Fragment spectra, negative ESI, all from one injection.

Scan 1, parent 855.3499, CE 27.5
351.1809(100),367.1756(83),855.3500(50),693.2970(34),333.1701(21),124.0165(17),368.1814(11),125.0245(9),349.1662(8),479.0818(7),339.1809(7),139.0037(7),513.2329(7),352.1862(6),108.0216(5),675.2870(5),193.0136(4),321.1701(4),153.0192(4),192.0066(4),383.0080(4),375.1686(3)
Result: Neutral losses: C6H10O5 to 693.2970. Small ions: 125.0245 C6H5O3-.

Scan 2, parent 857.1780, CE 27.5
169.0142(100) <C7H5O5->,125.0244(72) <C6H5O3->,441.0814(60),289.0716(39) <C15H13O6->,441.1755(22),167.0349(19) <C8H7O4->,135.0088(15),109.0295(9) <C6H5O2->,245.0817(8) <C14H13O4->,137.0245(7) <C7H5O3->,107.0139(6),271.0611(5) <C15H11O5->,203.0713(5) <C12H11O3->,97.0295(5) <C5H5O2->,151.0402(5) <C8H7O3->,71.0138(5) <C3H3O2->,69.0345(4) <C4H5O->,123.0454(4) <C7H7O2->,124.0167(4),205.0506(3),193.0139(3),89.0243(3)
Result: Ion formula probably C39H37O22-.

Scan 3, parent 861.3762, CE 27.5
369.1552(100) <C18H25O8->,327.1447(48) <C16H23O7->,165.0921(45) <C10H13O2->,309.1341(38) <C16H21O6->,71.0138(12) <C3H3O2->,101.0245(9) <C4H5O3->,861.3805(7) <C40H61O20- (precursor)>,189.0919(6) <C12H13O2->,85.0294(6) <C4H5O2->,113.0245(5) <C5H5O3->,89.0244(5) <C3H5O3->,149.0974(5) <C10H13O->,73.0294(5) <C3H5O2->,207.1027(5) <C12H15O3->,370.1576(4),265.1439(3),195.0662(3),125.0243(3),83.0138(2),119.0348(2),165.0554(2),328.1478(2)
Result: Ion formula probably C40H61O20-.

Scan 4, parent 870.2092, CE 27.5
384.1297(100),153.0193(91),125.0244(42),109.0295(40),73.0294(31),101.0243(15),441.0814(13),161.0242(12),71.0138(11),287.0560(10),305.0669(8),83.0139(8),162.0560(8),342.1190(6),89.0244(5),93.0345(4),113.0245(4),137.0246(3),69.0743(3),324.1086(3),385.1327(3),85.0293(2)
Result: Small ions: 125.0244 C6H5O3-, 109.0295 C6H5O2-, 101.0243 C4H5O3-, 89.0244 C3H5O3-, 83.0139 C4H3O2-, 73.0294 C3H5O2-, 71.0138 C3H3O2-.

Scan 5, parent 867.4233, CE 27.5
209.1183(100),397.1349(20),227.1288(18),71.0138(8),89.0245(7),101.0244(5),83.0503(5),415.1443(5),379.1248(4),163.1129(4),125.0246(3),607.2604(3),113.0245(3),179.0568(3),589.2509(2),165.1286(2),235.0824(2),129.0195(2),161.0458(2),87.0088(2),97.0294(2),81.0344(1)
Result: Small ions: 89.0245 C3H5O3-, 71.0138 C3H3O2-.

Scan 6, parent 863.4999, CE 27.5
209.1182(100) <C12H17O3->,255.2328(55) <C16H31O2->,397.1348(44) <C15H25O12->,71.0138(17) <C3H3O2->,89.0245(14) <C3H5O3->,227.1288(14) <C12H19O4->,101.0244(11) <C4H5O3->,379.1244(9) <C15H23O11->,415.1453(8) <C15H27O13->,125.0246(6) <C6H5O3->,113.0242(6) <C5H5O3->,83.0503(6) <C5H7O->,235.0818(6) <C9H15O7->,163.1127(4) <C11H15O->,119.0351(4),87.0088(4),85.0294(3),73.0294(3),161.0452(3),179.0560(3),287.0769(3),165.1284(3)
Result: Ion formula probably C43H75O17-.

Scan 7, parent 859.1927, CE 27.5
169.0143(100) <C7H5O5->,125.0244(54) <C6H5O3->,457.0774(17) <C22H17O11->,305.0665(5) <C15H13O7->,161.0244(4) <C9H5O3->,88.9880(2),137.0245(2),287.0562(2),193.0145(2),331.0464(2),167.0344(1),170.0181(1),81.0346(1),139.0399(1),165.0195(1),69.0345(1),97.0294(1),269.0448(1)
Result: Ion formula probably C39H39O22-.

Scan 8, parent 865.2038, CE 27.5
479.0829(100) <C21H19O13->,193.0141(43) <C9H5O5->,192.0064(30),207.0298(9) <C10H7O5->,211.0247(7) <C9H7O6->,125.0245(7) <C6H5O3->,169.0143(7) <C7H5O5->,234.0165(5),124.0166(4),235.0244(4) <C11H7O6->,480.0877(4),165.0191(4),313.0563(3),194.0214(3),164.0115(3),312.0487(3),168.0064(3),123.0089(2),149.0243(2),327.0729(2),190.0269(2),249.0398(2)
Result: Ion formula probably C38H41O23-.

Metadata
Organism listed for the study: Ardisia japonica
MS platform: Q Exactive
Data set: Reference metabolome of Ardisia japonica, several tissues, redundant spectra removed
